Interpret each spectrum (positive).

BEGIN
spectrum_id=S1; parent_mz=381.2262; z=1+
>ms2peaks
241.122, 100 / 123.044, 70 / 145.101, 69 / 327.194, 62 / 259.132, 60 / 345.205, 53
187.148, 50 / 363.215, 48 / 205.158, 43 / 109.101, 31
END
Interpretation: C21H33O6+; most likely C21H32O6 as [M+H]+. No structure assigned. Retention time: 193 s.
Peaks: 109.101 = C8H13+ | 123.044 = C7H7O2+ | 145.101 = C11H13+ | 187.148 = C14H19+ | 205.158 = C14H21O+ | 327.194 = C21H27O3+ (3 H2O lost) | 345.205 = C21H29O4+ (2 H2O lost) | 363.215 = C21H31O5+ (H2O lost)

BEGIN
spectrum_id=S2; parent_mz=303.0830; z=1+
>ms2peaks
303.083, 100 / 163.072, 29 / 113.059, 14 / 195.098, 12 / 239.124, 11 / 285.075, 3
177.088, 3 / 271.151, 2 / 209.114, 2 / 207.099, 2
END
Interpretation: C14H16NaO6+; most likely C14H16O6 as [M+Na]+. No structure assigned. Retention time: 180 s.
Peaks: 113.059 = C6H9O2+ | 163.072 = C8H12NaO2+ | 303.083 = precursor

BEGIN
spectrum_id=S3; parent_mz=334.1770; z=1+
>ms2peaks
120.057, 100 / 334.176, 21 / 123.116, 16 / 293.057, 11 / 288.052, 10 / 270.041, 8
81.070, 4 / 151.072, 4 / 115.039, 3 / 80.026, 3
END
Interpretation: Fragments with one fitting formula: 123.116 C9H15+. Formula candidates: C15H29NO5P+ (48% of fragment height). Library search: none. Retention time: 176 s.

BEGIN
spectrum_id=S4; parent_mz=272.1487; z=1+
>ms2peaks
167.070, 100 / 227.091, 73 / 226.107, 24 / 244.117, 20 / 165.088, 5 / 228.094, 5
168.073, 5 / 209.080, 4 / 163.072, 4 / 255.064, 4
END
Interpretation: Ion formula probably C13H22NO5+. Retention time: 173 s.
Peaks: 167.070 = C9H11O3+ | 209.080 = C11H13O4+ (C2H9NO lost) | 226.107 = C11H16NO4+ (C2H6O lost) | 227.091 = C11H15O5+ (C2H7N lost) | 244.117 = C11H18NO5+ (C2H4 lost)

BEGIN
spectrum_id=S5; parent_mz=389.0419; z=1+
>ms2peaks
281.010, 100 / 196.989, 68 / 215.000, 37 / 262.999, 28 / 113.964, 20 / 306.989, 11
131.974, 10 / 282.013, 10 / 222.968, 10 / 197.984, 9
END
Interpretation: Probably not a sample metabolite as such: iron adduct ion, FeC16H17N2O6+. Retention time: 170 s.

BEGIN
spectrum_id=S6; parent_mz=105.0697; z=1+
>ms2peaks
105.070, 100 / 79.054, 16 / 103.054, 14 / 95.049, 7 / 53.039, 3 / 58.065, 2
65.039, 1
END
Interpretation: Ion formula C8H9+; adduct and structure open. Retention time: 193 s.

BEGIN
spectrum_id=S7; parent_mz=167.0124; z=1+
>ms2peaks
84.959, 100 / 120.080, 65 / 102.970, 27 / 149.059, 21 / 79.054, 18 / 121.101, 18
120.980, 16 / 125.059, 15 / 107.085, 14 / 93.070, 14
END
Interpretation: Probably not a sample metabolite as such: calcium adduct ion, CaC5H7N2O2+. This scan alone may not settle the call. Retention time: 177 s.

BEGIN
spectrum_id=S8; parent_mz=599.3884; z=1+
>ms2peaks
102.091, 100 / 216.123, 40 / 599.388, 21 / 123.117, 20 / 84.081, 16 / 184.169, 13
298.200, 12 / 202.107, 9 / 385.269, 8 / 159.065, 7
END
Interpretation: Formula candidates: C31H55N2O9+ (95% of fragment height). Assuming C31H55N2O9+: assigned ions: 385.269 C20H37N2O5+, 298.200 C16H28NO4+, 216.123 C10H18NO4+, 202.107 C9H16NO4+, 184.169 C11H22NO+, 159.065 C7H11O4+, 123.117 C9H15+, 102.091 C5H12NO+, 84.081 C5H10N+. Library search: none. Retention time: 176 s.

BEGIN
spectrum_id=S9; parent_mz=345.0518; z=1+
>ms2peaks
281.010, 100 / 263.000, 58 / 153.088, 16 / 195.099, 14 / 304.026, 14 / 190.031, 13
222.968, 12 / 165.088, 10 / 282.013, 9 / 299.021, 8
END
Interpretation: No confident formula. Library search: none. Retention time: 171 s.

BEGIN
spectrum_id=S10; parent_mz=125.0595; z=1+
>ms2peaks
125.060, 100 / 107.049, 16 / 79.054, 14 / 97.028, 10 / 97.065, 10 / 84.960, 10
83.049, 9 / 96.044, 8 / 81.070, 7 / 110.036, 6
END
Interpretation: C7H9O2+; most likely C7H8O2 as [M+H]+. No structure assigned. Retention time: 195 s.
Peaks: 79.054 = C6H7+ (CH2O2 lost) | 81.070 = C6H9+ (CO2 lost) | 83.049 = C5H7O+ (C2H2O lost) | 97.028 = C5H5O2+ (C2H4 lost) | 97.065 = C6H9O+ (CO lost) | 107.049 = C7H7O+ (H2O lost) | 110.036 = C6H6O2+• | 125.060 = precursor

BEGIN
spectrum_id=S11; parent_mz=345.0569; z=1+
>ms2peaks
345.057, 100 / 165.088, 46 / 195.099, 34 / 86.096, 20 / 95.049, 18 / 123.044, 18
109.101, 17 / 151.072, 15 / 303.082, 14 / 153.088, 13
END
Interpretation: Fragments with one fitting formula: 123.044 C7H7O2+, 109.101 C8H13+, 95.049 C6H7O+, 86.096 C5H12N+. Often a marker: 86.096 (leucine or isoleucine immonium); isomers are possible. No confident formula. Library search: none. Retention time: 182 s.

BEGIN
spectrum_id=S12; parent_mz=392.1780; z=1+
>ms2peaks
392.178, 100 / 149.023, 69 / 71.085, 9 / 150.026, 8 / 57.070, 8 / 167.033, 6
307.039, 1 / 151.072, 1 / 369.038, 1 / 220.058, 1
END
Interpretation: C17H27N3NaO6+; most likely C17H27N3O6 as [M+Na]+. No structure assigned. This ion alone may not settle the call. Retention time: 191 s.
Peaks: 57.070 = C4H9+ | 71.085 = C5H11+ | 149.023 = C8H5O3+ | 167.033 = C8H7O4+ | 392.178 = precursor

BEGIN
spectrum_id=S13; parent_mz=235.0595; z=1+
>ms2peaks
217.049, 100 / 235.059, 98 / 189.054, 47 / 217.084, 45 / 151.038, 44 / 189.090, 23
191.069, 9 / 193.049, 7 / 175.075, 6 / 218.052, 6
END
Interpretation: C12H11O5+; most likely C12H10O5 as [M+H]+. No structure assigned. Retention time: 180 s.
Candidates for C12H10O5 [M+H]+, with the chance of each: 37% 6-(2,4-dihydroxy-6-methylphenyl)-4-hydroxypyran-2-one, Cc1cc(O)cc(O)c1-c1cc(O)cc(=O)o1 | 12% 3-acetyl-4,7-dihydroxy-5-methylchromen-2-one, CC(=O)c1c(O)c2c(C)cc(O)cc2oc1=O | 3% 6-[(3,5-dihydroxyphenyl)methyl]-4-hydroxypyran-2-one, O=c1cc(O)cc(Cc2cc(O)cc(O)c2)o1 | 48% something else
Peaks: 151.038 = C8H7O3+ (C4H4O2 lost) | 189.054 = C11H9O3+ (CH2O2 lost) | 191.069 = C11H11O3+ (CO2 lost) | 193.049 = C10H9O4+ (C2H2O lost) | 217.049 = C12H9O4+ (H2O lost) | 235.059 = precursor

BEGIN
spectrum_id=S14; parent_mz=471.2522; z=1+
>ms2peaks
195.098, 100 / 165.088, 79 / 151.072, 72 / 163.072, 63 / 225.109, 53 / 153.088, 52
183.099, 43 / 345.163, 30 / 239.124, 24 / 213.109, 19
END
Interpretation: No confident formula. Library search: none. Retention time: 185 s.

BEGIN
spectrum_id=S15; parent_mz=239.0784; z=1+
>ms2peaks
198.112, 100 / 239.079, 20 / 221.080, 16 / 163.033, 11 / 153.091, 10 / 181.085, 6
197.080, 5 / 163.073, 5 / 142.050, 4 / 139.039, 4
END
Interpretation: Ion formula probably C12H12N2NaO2+. This ion alone may not settle the call. Much of the strong signal is not assigned to this ion. Retention time: 183 s.

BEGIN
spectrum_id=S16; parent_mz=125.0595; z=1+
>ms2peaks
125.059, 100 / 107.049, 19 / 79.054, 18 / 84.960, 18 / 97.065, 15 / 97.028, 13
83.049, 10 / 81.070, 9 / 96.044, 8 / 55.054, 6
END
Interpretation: Precursor loses H2O to 107.049, CO to 97.065, C2H4 to 97.028, CH2O2 to 79.054. Fragments with one fitting formula: 107.049 C7H7O+, 97.065 C6H9O+, 97.028 C5H5O2+, 96.044 C5H6NO+, 83.049 C5H7O+, 81.070 C6H9+, 79.054 C6H7+, 55.054 C4H7+. No confident formula. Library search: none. Retention time: 172 s.

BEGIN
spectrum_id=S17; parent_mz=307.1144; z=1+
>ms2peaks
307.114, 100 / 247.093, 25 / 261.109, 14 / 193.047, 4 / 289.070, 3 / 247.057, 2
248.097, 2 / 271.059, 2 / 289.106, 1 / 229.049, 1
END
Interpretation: C14H20NaO6+; most likely C14H20O6 as [M+Na]+. No structure assigned. Retention time: 185 s.
Peaks: 193.047 = C8H10NaO4+ | 247.057 = C11H12NaO5+ (C3H8O lost) | 247.093 = C12H16NaO4+ (C2H4O2 lost) | 261.109 = C13H18NaO4+ (CH2O2 lost) | 307.114 = precursor

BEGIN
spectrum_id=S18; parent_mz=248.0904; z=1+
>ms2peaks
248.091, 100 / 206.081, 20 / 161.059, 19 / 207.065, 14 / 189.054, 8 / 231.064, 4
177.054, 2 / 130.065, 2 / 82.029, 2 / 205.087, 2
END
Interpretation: Ion formula probably C13H14NO4+. This scan alone may not settle the call. Retention time: 175 s.
Peaks: 82.029 = C4H4NO+ | 130.065 = C9H8N+ | 161.059 = C10H9O2+ (C3H5NO2 lost) | 177.054 = C10H9O3+ (C3H5NO lost) | 189.054 = C11H9O3+ (C2H5NO lost) | 206.081 = C11H12NO3+ (C2H2O lost) | 207.065 = C11H11O4+ (C2H3N lost) | 231.064 = C13H11O4+ (NH3 lost) | 248.091 = precursor

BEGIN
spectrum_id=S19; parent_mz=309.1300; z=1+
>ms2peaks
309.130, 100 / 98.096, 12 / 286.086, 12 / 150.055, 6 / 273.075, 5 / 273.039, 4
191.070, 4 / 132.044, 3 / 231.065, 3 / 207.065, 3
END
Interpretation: Ion formula probably C14H22NaO6+. This ion alone may not settle the call. Retention time: 173 s.

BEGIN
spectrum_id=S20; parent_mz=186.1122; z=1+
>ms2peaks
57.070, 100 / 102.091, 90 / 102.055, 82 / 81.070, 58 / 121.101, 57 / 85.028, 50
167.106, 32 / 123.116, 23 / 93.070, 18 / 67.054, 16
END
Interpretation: C9H16NO3+; most likely C9H15NO3 as [M+H]+. No structure assigned. Retention time: 182 s.
Candidates for C9H15NO3 [M+H]+, with the chance of each: 7% CC(=O)CC(=O)NC(=O)CC(C)C (in silico) | 6% 2-methyl-N-(3-oxobutanoyl)butanamide, CCC(C)C(=O)NC(=O)CC(C)=O | 4% N-(3-oxobutanoyl)pentanamide, CCCCC(=O)NC(=O)CC(C)=O | 83% something else
Peaks: 57.070 = C4H9+ | 67.054 = C5H7+ | 81.070 = C6H9+ | 85.028 = C4H5O2+ | 93.070 = C7H9+ (C2H7NO3 lost) | 102.055 = C4H8NO2+ (C5H8O lost) | 102.091 = C5H12NO+ (C4H4O2 lost)

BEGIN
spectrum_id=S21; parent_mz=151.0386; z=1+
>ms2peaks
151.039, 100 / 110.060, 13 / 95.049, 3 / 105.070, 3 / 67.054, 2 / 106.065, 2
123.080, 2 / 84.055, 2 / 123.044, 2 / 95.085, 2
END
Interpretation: Ion formula C8H7O3+; adduct and structure open. This ion alone may not settle the call. Retention time: 169 s.

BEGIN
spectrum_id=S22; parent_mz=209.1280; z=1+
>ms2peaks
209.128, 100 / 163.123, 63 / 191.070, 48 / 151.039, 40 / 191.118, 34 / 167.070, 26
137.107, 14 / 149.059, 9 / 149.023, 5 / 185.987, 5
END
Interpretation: Ion formula C11H17N2O2+; adduct and structure open. This scan alone may not settle the call. Retention time: 195 s.
Peaks: 137.107 = C8H13N2+ (C3H4O2 lost) | 149.059 = C9H9O2+ (C2H8N2 lost) | 163.123 = C10H15N2+ (CH2O2 lost) | 191.118 = C11H15N2O+ (H2O lost) | 209.128 = precursor

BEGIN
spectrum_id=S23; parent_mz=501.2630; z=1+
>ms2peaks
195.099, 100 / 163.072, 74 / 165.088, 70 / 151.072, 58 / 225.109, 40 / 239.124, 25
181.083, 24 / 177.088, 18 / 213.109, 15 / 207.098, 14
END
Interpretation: No confident formula. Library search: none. Retention time: 195 s.

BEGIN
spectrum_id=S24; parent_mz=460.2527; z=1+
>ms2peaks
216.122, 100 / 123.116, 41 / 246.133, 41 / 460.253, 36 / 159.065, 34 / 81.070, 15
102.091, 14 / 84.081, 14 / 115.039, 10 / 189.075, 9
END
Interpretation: Ion formula probably C22H38NO9+. Retention time: 180 s.
Peaks: 81.070 = C6H9+ | 84.081 = C5H10N+ | 102.091 = C5H12NO+ | 115.039 = C5H7O3+ | 123.116 = C9H15+ | 159.065 = C7H11O4+ | 189.075 = C8H13O5+ | 216.122 = C10H18NO4+ | 246.133 = C11H20NO5+ | 460.253 = precursor

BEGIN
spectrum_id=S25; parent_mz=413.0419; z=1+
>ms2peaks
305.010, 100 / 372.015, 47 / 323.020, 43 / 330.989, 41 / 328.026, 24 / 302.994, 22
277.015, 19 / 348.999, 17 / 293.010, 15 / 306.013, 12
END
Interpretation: Probably not a sample metabolite as such: iron adduct ion, FeC18H17N2O6+. Retention time: 178 s.

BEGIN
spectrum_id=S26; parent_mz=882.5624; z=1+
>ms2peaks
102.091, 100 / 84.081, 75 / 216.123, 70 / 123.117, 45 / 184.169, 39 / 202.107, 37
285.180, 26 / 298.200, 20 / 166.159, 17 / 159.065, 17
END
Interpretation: Fragments with one fitting formula: 166.159 C11H20N+, 159.065 C7H11O4+, 123.117 C9H15+, 102.091 C5H12NO+, 84.081 C5H10N+. Often a marker: 84.081 (lysine or pipecolate immonium); isomers are possible. No confident formula. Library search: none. Retention time: 188 s.

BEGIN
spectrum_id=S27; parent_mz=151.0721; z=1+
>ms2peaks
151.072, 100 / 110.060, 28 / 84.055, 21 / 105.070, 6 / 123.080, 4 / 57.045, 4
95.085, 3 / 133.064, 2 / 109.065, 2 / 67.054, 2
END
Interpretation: Fragments with one fitting formula: 110.060 C6H8NO+, 109.065 C7H9O+, 95.085 C7H11+, 84.055 C3H6N3+, 67.054 C5H7+, 57.045 C2H5N2+. No confident formula. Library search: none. Retention time: 184 s.

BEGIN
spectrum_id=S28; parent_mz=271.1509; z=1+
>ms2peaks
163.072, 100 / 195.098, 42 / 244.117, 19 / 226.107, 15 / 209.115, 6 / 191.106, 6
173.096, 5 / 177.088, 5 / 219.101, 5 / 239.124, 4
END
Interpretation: Ion formula probably C10H19N6O3+. This ion alone may not settle the call. Much of the strong signal is not assigned to this ion. Retention time: 178 s.

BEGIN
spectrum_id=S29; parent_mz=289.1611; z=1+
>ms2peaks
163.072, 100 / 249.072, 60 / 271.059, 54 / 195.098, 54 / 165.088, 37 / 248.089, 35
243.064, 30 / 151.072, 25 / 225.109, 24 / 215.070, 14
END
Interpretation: C10H21N6O4+; most likely C10H20N6O4 as [M+H]+. No structure assigned. Retention time: 169 s.

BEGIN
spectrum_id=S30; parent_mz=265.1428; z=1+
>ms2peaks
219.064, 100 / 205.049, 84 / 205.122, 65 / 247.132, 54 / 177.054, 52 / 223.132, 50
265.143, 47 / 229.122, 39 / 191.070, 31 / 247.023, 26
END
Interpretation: C15H21O4+; most likely C15H20O4 as [M+H]+. No structure assigned. Retention time: 174 s.
Peaks: 177.054 = C10H9O3+ (C5H12O lost) | 191.070 = C11H11O3+ (C4H10O lost) | 205.122 = C13H17O2+ (C2H4O2 lost) | 223.132 = C13H19O3+ (C2H2O lost) | 229.122 = C15H17O2+ (2 H2O lost) | 247.132 = C15H19O3+ (H2O lost) | 265.143 = precursor

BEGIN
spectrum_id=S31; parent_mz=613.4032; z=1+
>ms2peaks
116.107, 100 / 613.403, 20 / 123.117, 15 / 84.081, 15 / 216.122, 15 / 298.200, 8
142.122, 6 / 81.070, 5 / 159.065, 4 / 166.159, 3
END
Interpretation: Ion formula probably C32H57N2O9+. Retention time: 190 s.
Peaks: 81.070 = C6H9+ | 84.081 = C5H10N+ | 116.107 = C6H14NO+ | 123.117 = C9H15+ | 142.122 = C8H16NO+ | 216.122 = C10H18NO4+ | 298.200 = C16H28NO4+ | 613.403 = precursor

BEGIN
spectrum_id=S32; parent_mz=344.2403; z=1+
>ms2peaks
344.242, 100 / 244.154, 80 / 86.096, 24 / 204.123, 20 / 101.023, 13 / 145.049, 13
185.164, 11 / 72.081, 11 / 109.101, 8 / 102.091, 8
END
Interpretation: Fragments with one fitting formula: 109.101 C8H13+, 102.091 C5H12NO+, 101.023 C4H5O3+, 86.096 C5H12N+, 72.081 C4H10N+. Often a marker: 86.096 (leucine or isoleucine immonium); isomers are possible. No confident formula. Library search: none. Retention time: 191 s.

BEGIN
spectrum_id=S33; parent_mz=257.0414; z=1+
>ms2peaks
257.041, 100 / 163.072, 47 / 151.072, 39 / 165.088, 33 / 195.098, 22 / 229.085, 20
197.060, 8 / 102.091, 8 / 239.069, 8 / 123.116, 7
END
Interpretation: Ion formula probably C12H10NaO5+. This ion alone may not settle the call. Retention time: 180 s.

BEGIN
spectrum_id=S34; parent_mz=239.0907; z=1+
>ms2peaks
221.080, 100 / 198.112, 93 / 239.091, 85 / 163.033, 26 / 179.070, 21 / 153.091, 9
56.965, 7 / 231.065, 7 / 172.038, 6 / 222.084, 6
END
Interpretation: C12H15O5+; most likely C12H14O5 as [M+H]+. No structure assigned. This scan alone may not settle the call. Retention time: 175 s.
Peaks: 153.091 = C9H13O2+ (C3H2O3 lost) | 179.070 = C10H11O3+ (C2H4O2 lost) | 221.080 = C12H13O4+ (H2O lost) | 239.091 = precursor

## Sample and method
Organism: Alternaria
MS platform: Q Exactive
Method: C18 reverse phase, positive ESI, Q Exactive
Material: fungal culture extract
Time: 3 weeks
Extract: ethyl acetate
Study: Chemical and Genetic Fungal Diversity
Tags: LCMS, ALTERNARIA
